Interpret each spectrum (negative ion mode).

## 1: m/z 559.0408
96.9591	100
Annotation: Reads as inorganic or metal-containing ion. CE 27.5.

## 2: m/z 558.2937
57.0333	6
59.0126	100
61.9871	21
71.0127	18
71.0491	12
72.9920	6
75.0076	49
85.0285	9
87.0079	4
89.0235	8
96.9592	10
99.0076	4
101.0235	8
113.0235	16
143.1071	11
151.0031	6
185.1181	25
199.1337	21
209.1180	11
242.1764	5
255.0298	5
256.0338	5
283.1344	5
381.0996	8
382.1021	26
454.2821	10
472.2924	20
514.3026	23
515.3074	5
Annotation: Ion formula probably C28H40N5O7-. CE 27.5.
Annotated peaks: m/z 113.0235 C3H3N3O2-•; m/z 185.1181 C10H17O3-; m/z 199.1337 C11H19O3-; m/z 209.1180 C12H17O3-; m/z 242.1764 C13H24NO3-; m/z 256.0338 C7H6N5O6-; m/z 283.1344 C18H19O3-; m/z 472.2924 C25H38N5O4- (C3H2O3 lost)

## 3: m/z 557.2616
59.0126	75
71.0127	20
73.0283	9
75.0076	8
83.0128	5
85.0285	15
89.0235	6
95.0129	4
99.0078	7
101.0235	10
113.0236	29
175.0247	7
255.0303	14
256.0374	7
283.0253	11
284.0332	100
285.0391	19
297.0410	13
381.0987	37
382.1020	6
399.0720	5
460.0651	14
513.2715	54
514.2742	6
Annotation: Mass differences fit CO2 to 513.2715. Ranked ion formulas (unconfirmed): C28H37N4O8-, score 0.10. CE 27.5.

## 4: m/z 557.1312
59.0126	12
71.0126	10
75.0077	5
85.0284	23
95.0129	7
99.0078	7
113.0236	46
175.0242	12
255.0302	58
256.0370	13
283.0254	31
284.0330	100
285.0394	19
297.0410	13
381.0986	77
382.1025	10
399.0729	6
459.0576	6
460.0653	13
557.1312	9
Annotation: Ion C27H25O13-, likely [M-H]- of C27H26O13; structure open. CE 27.5.
Annotated peaks: m/z 175.0242 C6H7O6-; m/z 284.0330 C15H8O6-•; m/z 297.0410 C16H9O6-; m/z 381.0986 C21H17O7- (C6H8O6 lost); m/z 399.0729 C20H15O9- (C7H10O4 lost); m/z 459.0576 C21H15O12- (C6H10O lost); m/z 460.0653 C21H16O12-•; m/z 557.1312 C27H25O13- (precursor)

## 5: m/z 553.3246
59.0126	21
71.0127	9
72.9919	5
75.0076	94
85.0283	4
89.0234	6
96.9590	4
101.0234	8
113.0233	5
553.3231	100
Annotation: Ranked ion formulas (unconfirmed): C27H45N4O8-, score 0.14. CE 27.5.

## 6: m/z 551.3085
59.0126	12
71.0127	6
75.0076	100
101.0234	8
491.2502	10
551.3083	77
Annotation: Ranked ion formulas (unconfirmed): C27H43N4O8-, score 0.10. CE 27.5.

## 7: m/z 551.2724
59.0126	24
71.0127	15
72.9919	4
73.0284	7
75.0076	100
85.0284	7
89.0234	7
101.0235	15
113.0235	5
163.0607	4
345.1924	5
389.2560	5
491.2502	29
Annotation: Ion formula probably C25H43O13-. CE 27.5.

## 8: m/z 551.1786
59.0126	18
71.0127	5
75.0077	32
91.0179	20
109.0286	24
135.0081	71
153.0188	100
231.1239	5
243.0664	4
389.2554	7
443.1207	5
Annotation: Ranked ion formulas (unconfirmed): C27H27N4O9-, score 0.11. CE 27.5.

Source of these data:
Organism listed for the study: Causonis japonica
Instrument: Q Exactive
Data set: Reference metabolome of Causonis japonica, several tissues, redundant spectra removed
